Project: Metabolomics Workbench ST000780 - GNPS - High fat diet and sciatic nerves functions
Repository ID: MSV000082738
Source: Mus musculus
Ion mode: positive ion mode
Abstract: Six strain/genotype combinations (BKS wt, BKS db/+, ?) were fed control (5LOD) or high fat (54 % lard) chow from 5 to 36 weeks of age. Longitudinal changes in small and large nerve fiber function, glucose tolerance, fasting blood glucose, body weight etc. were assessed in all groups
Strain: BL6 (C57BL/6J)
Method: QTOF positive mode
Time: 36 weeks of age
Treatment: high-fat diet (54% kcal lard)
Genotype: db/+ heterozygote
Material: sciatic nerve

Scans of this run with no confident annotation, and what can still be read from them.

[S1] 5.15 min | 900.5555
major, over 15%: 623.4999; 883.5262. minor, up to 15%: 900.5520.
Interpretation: Ion C47H83NO13P+, likely [M+NH4]+ of C47H79O13P; structure open. Class: Glycerophospholipids.

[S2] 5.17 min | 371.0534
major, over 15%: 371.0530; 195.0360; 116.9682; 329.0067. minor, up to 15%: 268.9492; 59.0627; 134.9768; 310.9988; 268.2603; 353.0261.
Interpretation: Likely metal adduct ion.

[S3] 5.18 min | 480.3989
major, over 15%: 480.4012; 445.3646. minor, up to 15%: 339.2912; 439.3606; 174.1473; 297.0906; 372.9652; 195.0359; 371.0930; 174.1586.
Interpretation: Neutral losses: H2O + NH3 to 445.3646. No formula scored well. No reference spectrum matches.

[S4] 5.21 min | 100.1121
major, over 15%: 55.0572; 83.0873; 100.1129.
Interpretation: Ion formula C6H14N+; adduct and structure open.

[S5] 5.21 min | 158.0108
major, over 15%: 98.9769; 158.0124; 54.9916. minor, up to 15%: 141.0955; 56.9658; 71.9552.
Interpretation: Likely inorganic or metal-containing ion.

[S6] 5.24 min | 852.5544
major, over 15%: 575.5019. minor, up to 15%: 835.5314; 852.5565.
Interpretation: Ion C43H83NO13P+, likely [M+NH4]+ of C43H79O13P; structure open. Class: Glycerophospholipids.
Annotated peaks: 852.5565: C43H83NO13P+ precursor | 835.5314: C43H80O13P+ (NH3 lost) | 575.5019: C37H67O4+

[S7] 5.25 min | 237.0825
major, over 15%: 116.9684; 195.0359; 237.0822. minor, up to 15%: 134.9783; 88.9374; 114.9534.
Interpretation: Likely calcium adduct ion: CaC8H21O3S+.

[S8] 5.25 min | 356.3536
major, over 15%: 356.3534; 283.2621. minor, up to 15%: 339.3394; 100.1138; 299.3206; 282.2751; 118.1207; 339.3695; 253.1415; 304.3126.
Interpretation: Tentative composition C22H46NO2+.
Candidates for C22H45NO2 [M+H]+, with the chance of each: 2-(diethylamino)ethyl hexadecanoate, CCCCCCCCCCCCCCCC(=O)OCCN(CC)CC (0.11) | CCCCCCCCCCCCCCCC(=O)OCCNCC(C)C (in silico) (0.03) | other (0.86)
Annotated peaks: 356.3534: C22H46NO2+ precursor | 283.2621: C18H35O2+ (C4H11N lost)

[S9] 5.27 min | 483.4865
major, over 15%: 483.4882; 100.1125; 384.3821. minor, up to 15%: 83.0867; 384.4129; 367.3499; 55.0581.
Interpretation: Tentative composition C30H63N2O2+.
Annotated peaks: 483.4882: C30H63N2O2+ precursor | 384.3821: C24H50NO2+ (C6H13N lost) | 100.1125: C6H14N+ | 83.0867: C6H11+

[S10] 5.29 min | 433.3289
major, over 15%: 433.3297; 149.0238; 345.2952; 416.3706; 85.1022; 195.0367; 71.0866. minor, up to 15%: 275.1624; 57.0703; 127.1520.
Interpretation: Ion formula C27H45O4+; adduct and structure open. A better scan would help confirm this.

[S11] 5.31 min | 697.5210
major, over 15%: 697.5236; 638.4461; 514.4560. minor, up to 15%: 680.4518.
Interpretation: Ion formula C37H75N2NaO6P+; adduct and structure open.

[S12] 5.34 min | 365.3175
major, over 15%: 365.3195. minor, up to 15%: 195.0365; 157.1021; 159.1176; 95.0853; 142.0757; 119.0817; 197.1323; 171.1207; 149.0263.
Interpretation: Ion formula C27H41+; adduct and structure open. A better scan would help confirm this.
Annotated peaks: 365.3195: C27H41+ precursor | 197.1323: C15H17+ (C12H24 lost) | 159.1176: C12H15+ | 157.1021: C12H13+ | 95.0853: C7H11+

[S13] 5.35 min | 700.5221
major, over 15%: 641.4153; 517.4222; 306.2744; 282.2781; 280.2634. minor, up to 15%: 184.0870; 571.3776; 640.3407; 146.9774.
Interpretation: Tentative composition C39H75NO7P+.

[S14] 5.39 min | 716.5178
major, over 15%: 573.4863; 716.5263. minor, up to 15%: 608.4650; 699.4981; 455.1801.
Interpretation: Ranked ion formulas (unconfirmed): C39H75NO8P+ (92% of fragment height). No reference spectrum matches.

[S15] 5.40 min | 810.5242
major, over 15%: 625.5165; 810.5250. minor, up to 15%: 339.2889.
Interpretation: Ion formula C44H77NO10P+; adduct and structure open.

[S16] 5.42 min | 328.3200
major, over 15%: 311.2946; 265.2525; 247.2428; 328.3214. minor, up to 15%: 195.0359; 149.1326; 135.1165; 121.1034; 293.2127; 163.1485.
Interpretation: Probably FA 18:1 ethyl ester, C20H38O2, as [M+NH4]+.
Annotated peaks: 328.3214: C20H42NO2+ precursor | 311.2946: C20H39O2+ (NH3 lost) | 265.2525: C18H33O+ (C2H9NO lost) | 247.2428: C18H31+ (C2H11NO2 lost) | 163.1485: C12H19+ (C8H23NO2 lost) | 149.1326: C11H17+ (C9H25NO2 lost) | 135.1165: C10H15+ (C10H27NO2 lost)

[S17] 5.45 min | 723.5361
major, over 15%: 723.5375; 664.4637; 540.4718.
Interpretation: A weak lead: SM 34:2;O2, C39H77N2O6P, [M+Na]+.
Annotated peaks: 723.5375: C39H77N2NaO6P+ precursor | 664.4637: C36H68NNaO6P+ (C3H9N lost)

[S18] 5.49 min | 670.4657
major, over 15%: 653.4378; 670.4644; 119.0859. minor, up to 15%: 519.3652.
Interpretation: Ion C40H64NO7+, likely [M+NH4]+ of C40H60O7; structure open.
Candidates for C40H60O7 [M+NH4]+, with the chance of each: CCCCCCCCCCCCCCCCCC(=O)OCC(O)C1OC(c2ccc(C)cc2)OC2COC(c3ccc(C)cc3)OC21 (0.30) | CCCCCCCCCCCCCCCCCC(=O)OCC(O)C1OC(c2ccc(C)c(C)c2)OC2COC(c3ccccc3)OC21 (in silico) (0.03) | CCCCCCCCCCCCCCCC(=O)OCC(O)C1OC(c2ccc(CC)cc2)OC2COC(c3ccc(CC)cc3)OC21 (in silico) (0.03) | other (0.64)
Annotated peaks: 670.4644: C40H64NO7+ precursor | 653.4378: C40H61O7+ (NH3 lost) | 519.3652: C31H51O6+ (C9H13NO lost) | 119.0859: C9H11+

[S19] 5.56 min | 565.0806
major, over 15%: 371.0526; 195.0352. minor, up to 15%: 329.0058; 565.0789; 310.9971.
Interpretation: Ranked ion formulas (unconfirmed): C27H22N2O8PS+ (100% of fragment height). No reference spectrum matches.

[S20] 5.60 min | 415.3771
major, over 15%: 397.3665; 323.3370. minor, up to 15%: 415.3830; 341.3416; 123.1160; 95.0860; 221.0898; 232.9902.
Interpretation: A weak lead: MG 22:0, C25H50O4, [M+H]+.
Annotated peaks: 415.3830: C25H51O4+ precursor | 397.3665: C25H49O3+ (H2O lost) | 341.3416: C22H45O2+ (C3H6O2 lost) | 123.1160: C9H15+ | 95.0860: C7H11+

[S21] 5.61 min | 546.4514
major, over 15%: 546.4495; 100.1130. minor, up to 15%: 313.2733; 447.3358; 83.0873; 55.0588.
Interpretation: Small ions: 100.1130 C6H14N+. Ranked ion formulas (unconfirmed): C34H60NO4+ (75% of fragment height). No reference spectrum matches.

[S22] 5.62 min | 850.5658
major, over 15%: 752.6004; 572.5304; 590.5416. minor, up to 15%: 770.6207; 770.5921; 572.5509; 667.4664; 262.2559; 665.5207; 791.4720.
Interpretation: A weak lead: SHexCer 38:2;O3, C44H83NO12S, [M+H]+.
Annotated peaks: 770.6207: C44H84NO9+ (SO3 lost) | 752.6004: C44H82NO8+ (H2O4S lost) | 667.4664: C34H67O12+ (C10H17NS lost) | 590.5416: C42H70O+• | 572.5304: C42H68+•

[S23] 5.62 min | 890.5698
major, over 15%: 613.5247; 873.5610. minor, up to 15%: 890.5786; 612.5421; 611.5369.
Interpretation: Ion formula C46H85NO13P+; adduct and structure open. Class: Glycerophospholipids. A better scan would help confirm this.

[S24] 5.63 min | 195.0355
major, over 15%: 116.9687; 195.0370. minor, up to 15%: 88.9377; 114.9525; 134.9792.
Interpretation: Likely inorganic or metal-containing ion.

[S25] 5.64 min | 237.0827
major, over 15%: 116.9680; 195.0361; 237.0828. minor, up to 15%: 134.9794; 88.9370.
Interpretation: Likely calcium adduct ion: CaC8H21O3S+.

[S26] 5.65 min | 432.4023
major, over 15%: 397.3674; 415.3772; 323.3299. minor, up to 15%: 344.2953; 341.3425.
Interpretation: A weak lead: MG 22:0, C25H50O4, [M+NH4]+.
Annotated peaks: 415.3772: C25H51O4+ (NH3 lost) | 397.3674: C25H49O3+ (H2O + NH3 lost) | 341.3425: C22H45O2+ (C3H9NO2 lost) | 323.3299: C22H43O+ (C3H11NO3 lost)

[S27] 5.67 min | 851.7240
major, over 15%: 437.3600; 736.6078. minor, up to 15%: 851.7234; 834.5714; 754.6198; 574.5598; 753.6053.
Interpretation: A weak lead: MG 22:0, C25H50O4, [2M+Na]+. This ion alone may not settle the call.

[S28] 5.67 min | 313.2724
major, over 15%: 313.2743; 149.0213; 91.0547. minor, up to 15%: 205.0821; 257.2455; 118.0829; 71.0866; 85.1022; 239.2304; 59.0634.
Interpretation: Tentative composition C19H37O3+. The call may need more than this one scan.

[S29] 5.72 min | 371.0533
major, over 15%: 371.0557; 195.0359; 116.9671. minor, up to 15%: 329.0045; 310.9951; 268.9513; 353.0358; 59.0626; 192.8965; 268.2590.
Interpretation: Likely metal adduct ion.

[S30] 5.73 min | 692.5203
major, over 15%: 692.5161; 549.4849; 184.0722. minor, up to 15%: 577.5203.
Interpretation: Ranked ion formulas (unconfirmed): C37H75NO8P+ (95% of fragment height). The first would be C37H74NO8P as [M+H]+. Assuming C37H75NO8P+: assigned ions: 549.4849 C35H65O4+, 184.0722 C5H15NO4P+. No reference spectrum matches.
